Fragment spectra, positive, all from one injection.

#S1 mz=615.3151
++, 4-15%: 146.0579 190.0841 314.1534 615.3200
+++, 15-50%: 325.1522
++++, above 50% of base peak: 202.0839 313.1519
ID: Likely Urobilinogen, CCC1=C(C)C(Cc2[nH]c(Cc3[nH]c(CC4NC(=O)C(C)=C4CC)c(C)c3CCC(=O)O)c(CCC(=O)O)c2C)NC1=O (C33H44N4O6, [M+Na]+). Confidence 0.73. Retention time: 5.1 min.
Ranked candidates for C33H44N4O6 [M+Na]+: Urobilinogen, CCC1=C(C)C(Cc2[nH]c(Cc3[nH]c(CC4NC(=O)C(C)=C4CC)c(C)c3CCC(=O)O)c(CCC(=O)O)c2C)NC1=O (0.73) | CCC1=C(C)C(Cc2[nH]c(Cc3[nH]c(CC4NC(=O)C(CC)=C4C)c(C)c3CCC(=O)O)c(CCC(=O)O)c2C)NC1=O (0.08) | none of these (0.19)
Annotated peaks: 615.3200: C33H44N4NaO6+ (precursor) | 325.1522: C17H22N2NaO3+ | 202.0839: C10H13NNaO2+ | 190.0841: C9H13NNaO2+ | 146.0579: C7H9NNaO+

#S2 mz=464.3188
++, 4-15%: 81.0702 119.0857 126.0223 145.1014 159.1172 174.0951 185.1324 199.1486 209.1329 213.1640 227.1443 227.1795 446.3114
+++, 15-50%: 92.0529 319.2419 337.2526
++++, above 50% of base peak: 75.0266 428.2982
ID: Tentatively CSCCNC(=O)CCC(C)C1CCC2C3C(O)CC4CC(O)CCC4(C)C3CC(O)C12C (C27H47NO4S, [M+H-H2O]+). Class: Steroids and steroid derivatives. Confidence 0.58. Retention time: 5.1 min.
Ranked candidates for C27H47NO4S [M+H-H2O]+: CSCCNC(=O)CCC(C)C1CCC2C3C(O)CC4CC(O)CCC4(C)C3CC(O)C12C (0.58) | CSCCNC(=O)CCC(C)C1CCC2C3C(O)C(O)C4CC(O)CCC4(C)C3CCC12C (0.09) | none of these (0.33)
Annotated peaks: 428.2982: C27H42NOS+ loss of 2 H2O | 337.2526: C24H33O+ | 319.2419: C24H31+ | 227.1795: C17H23+ | 213.1640: C16H21+ | 209.1329: C16H17+ | 199.1486: C15H19+ | 185.1324: C14H17+ | 174.0951: C8H16NOS+ | 159.1172: C12H15+ | 145.1014: C11H13+ | 126.0223: C2H8NO3S+ | 119.0857: C9H11+ | 92.0529: C3H10NS+ | 81.0702: C6H9+ | 75.0266: C3H7S+

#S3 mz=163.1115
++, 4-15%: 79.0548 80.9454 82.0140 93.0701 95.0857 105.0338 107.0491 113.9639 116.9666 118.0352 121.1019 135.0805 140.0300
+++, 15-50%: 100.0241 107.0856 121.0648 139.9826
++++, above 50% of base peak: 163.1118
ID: Composition C11H15O+; not identified further. Retention time: 4.9 min.

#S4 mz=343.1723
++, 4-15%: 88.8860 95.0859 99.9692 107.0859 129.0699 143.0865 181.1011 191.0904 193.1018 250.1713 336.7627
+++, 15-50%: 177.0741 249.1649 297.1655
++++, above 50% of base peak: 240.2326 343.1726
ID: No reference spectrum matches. No confident formula. Fragments with one fitting formula: 129.0699 C10H9+, 107.0859 C8H11+, 95.0859 C7H11+. Retention time: 4.9 min.

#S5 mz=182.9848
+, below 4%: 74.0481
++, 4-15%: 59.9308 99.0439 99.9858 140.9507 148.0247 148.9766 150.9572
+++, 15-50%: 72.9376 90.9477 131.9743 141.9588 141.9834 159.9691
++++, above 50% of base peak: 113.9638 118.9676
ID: Reads as inorganic or metal-containing ion. Confidence 0.80. Retention time: 5.0 min.

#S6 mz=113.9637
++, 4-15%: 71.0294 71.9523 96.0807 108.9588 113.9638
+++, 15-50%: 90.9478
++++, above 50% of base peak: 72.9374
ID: Reads as iron adduct ion (FeC2H4NO+). Confidence 0.97. Retention time: 5.2 min.

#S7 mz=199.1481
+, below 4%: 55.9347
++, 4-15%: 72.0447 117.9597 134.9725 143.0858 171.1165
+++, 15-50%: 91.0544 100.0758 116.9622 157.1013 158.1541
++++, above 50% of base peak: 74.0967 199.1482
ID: Tentative composition C15H19+. Much of the strong signal is not assigned to this ion. Retention time: 4.9 min.

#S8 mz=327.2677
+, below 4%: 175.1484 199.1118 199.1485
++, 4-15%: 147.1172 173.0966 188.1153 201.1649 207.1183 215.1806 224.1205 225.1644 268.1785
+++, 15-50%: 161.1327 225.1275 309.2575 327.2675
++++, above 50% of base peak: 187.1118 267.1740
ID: Composition C23H35O+; not identified further. Retention time: 5.2 min.

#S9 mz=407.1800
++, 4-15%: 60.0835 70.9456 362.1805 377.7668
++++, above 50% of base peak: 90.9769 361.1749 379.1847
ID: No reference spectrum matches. No confident formula. Losses from the precursor: CO to 379.1847, CH2O2 to 361.1749. Retention time: 5.3 min.

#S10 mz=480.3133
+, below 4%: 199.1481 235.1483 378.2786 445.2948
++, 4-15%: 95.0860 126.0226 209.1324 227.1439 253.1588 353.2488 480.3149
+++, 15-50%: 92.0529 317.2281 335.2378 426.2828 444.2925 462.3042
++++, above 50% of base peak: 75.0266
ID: Tentatively CSCCNC(=O)CCC(C)C1CCC2C3C(=O)CC4CC(O)CCC4(C)C3CC(O)C12C or a related isomer (C27H45NO4S, [M+H]+). Confidence 0.53. Retention time: 4.8 min.
Ranked candidates for C27H45NO4S [M+H]+: CSCCNC(=O)CCC(C)C1CCC2C3C(=O)CC4CC(O)CCC4(C)C3CC(O)C12C (0.32) | none of these (0.68)
Annotated peaks: 480.3149: C27H46NO4S+ (precursor) | 462.3042: C27H44NO3S+ loss of H2O | 444.2925: C27H42NO2S+ loss of 2 H2O | 426.2828: C27H40NOS+ loss of 3 H2O | 353.2488: C24H33O2+ | 335.2378: C24H31O+ | 253.1588: C18H21O+ | 227.1439: C16H19O+ | 209.1324: C16H17+ | 126.0226: C2H8NO3S+ | 95.0860: C7H11+ | 92.0529: C3H10NS+ | 75.0266: C3H7S+

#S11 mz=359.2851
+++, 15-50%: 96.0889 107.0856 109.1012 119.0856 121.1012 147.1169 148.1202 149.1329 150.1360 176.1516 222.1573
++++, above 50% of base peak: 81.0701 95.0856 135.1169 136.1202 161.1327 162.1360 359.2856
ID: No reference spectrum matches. No confident formula. Fragments with one fitting formula: 149.1329 C11H17+, 147.1169 C11H15+, 135.1169 C10H15+, 121.1012 C9H13+, 119.0856 C9H11+, 109.1012 C8H13+, 107.0856 C8H11+, 95.0856 C7H11+, 81.0701 C6H9+. Retention time: 5.1 min.

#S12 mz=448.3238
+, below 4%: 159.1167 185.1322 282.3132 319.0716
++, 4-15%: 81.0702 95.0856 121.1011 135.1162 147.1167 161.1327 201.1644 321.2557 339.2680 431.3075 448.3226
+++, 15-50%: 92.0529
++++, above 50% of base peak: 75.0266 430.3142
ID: Tentative composition C27H46NO2S+. Confidence 0.58. Retention time: 5.3 min.
Ranked candidates for C27H47NO3S [M+H-H2O]+: CSCCNC(=O)CCC(C)C1CCC2C3C(O)CC4CC(O)CCC4(C)C3CCC12C (0.41) | CSCCNC(=O)CCC(C)C1CCC2C3CCC4CC(O)CCC4(C)C3CC(O)C12C (0.05) | none of these (0.54)
Annotated peaks: 448.3226: C27H46NO2S+ (precursor) | 430.3142: C27H44NOS+ loss of H2O | 339.2680: C24H35O+ | 201.1644: C15H21+ | 161.1327: C12H17+ | 147.1167: C11H15+ | 135.1162: C10H15+ | 121.1011: C9H13+ | 95.0856: C7H11+ | 92.0529: C3H10NS+ | 81.0702: C6H9+ | 75.0266: C3H7S+

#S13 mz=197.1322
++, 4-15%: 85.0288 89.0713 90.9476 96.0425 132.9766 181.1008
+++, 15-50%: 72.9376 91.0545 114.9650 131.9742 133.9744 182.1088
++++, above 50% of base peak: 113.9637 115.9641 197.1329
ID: Tentative composition C15H17+. A better scan would help confirm this. Much of the strong signal is not assigned to this ion. Retention time: 5.4 min.

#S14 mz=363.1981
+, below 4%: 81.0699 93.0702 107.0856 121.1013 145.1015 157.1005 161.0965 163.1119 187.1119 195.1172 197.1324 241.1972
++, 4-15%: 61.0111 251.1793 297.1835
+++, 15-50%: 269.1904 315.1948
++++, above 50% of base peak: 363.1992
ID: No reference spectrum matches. Ranked ion formulas (unconfirmed): C21H31O3S+ (80% of fragment height). Losses from the precursor: CH4S to 315.1948. Fragments with one fitting formula: 163.1119 C11H15O+, 145.1015 C11H13+, 121.1013 C9H13+, 107.0856 C8H11+, 93.0702 C7H9+, 81.0699 C6H9+. Retention time: 5.1 min.

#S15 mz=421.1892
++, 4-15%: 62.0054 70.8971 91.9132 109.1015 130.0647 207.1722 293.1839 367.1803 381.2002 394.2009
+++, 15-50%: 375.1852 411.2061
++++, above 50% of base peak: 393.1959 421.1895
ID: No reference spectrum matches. No confident formula. Losses from the precursor: CO to 393.1959, CH2O2 to 375.1852. Fragments with one fitting formula: 130.0647 C9H8N+, 109.1015 C8H13+. Retention time: 4.9 min.

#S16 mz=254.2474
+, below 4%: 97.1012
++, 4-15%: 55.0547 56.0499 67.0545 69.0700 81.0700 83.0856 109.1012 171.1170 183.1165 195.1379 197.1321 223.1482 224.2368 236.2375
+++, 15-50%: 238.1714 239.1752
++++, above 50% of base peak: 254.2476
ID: Composition C16H32NO+; not identified further. Retention time: 5.3 min.

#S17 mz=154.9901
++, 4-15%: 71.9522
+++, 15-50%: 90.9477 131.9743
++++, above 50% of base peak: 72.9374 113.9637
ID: Reads as inorganic or metal-containing ion. Confidence 0.80. Retention time: 5.0 min.

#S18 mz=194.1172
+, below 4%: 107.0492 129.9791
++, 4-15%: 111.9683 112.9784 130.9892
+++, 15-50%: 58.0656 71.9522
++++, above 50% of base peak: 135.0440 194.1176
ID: Likely formula C11H16NO2 ([M]+, ion C11H16NO2+). Confidence 0.81. Retention time: 5.3 min.
Ranked candidates for C11H16NO2 [M]+: (4-carboxyphenyl)methyl-trimethylazanium, C[N+](C)(C)Cc1ccc(C(=O)O)cc1 (0.48) | (3-carboxyphenyl)methyl-trimethylazanium, C[N+](C)(C)Cc1cccc(C(=O)O)c1 (0.03) | none of these (0.49)
Annotated peaks: 194.1176: C11H16NO2+ (precursor) | 135.0440: C8H7O2+ loss of C3H9N | 107.0492: C7H7O+ loss of C4H9NO | 58.0656: C3H8N+

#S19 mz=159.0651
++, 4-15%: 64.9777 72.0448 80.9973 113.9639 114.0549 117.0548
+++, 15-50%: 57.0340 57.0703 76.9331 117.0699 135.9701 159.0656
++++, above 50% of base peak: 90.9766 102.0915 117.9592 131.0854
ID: Reads as inorganic or metal-containing ion. A better scan would help confirm this. Confidence 0.78. Retention time: 5.3 min.

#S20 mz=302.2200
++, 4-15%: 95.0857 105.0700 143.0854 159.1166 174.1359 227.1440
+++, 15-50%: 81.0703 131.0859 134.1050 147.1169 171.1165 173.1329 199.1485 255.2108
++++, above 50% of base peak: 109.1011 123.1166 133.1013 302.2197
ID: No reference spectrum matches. No confident formula. Fragments with one fitting formula: 147.1169 C11H15+, 133.1013 C10H13+, 123.1166 C9H15+, 109.1011 C8H13+, 105.0700 C8H9+, 95.0857 C7H11+, 81.0703 C6H9+. Retention time: 5.4 min.

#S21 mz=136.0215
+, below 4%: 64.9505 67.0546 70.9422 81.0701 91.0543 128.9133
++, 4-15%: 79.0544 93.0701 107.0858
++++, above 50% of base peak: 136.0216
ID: Reads as inorganic or metal-containing ion. A better scan would help confirm this. Confidence 0.78. Retention time: 5.4 min.

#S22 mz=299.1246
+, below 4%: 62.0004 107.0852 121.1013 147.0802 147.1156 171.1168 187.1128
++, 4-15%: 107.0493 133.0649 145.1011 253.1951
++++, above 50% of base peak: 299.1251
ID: Likely formula C16H20O4 ([M+Na]+, ion C16H20NaO4+). A better scan would help confirm this. Confidence 0.72. Retention time: 5.1 min.
Annotated peaks: 299.1251: C16H20NaO4+ (precursor) | 187.1128: C13H15O+ | 171.1168: C13H15+ | 147.0802: C10H11O+ | 145.1011: C11H13+ | 133.0649: C9H9O+ | 121.1013: C9H13+ | 107.0852: C8H11+ | 107.0493: C7H7O+

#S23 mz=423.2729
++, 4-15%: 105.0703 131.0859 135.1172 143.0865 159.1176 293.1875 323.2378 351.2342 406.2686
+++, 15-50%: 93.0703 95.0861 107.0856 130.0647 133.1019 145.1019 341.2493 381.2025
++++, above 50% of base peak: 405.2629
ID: Likely formula C24H38O6 ([M+H]+, ion C24H39O6+). A better scan would help confirm this. Confidence 0.71. Retention time: 4.9 min.
Annotated peaks: 405.2629: C24H37O5+ loss of H2O | 323.2378: C23H31O+ | 159.1176: C12H15+ | 145.1019: C11H13+ | 143.0865: C11H11+ | 135.1172: C10H15+ | 133.1019: C10H13+ | 131.0859: C10H11+ | 107.0856: C8H11+ | 105.0703: C8H9+ | 95.0861: C7H11+ | 93.0703: C7H9+

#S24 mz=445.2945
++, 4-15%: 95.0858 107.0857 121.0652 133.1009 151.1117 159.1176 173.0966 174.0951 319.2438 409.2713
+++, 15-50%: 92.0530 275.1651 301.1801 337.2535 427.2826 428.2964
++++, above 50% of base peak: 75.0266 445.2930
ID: Tentative composition C27H41O5+. Retention time: 5.1 min.

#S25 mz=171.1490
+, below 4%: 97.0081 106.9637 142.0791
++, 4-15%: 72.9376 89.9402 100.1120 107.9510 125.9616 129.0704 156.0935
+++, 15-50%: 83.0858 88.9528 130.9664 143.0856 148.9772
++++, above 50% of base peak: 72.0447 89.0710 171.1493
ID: Likely formula C9H18N2O ([M+H]+, ion C9H19N2O+). Retention time: 5.3 min.

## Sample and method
Sample origin: Rattus norvegicus
Instrument: Q Exactive
Preparation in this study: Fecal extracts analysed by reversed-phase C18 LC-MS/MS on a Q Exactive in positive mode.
Treatment: prebiotic diet
Setting: chronic disruption of rhythms
Material: feces
Project: ONR Primary - Rat - fecal
MassIVE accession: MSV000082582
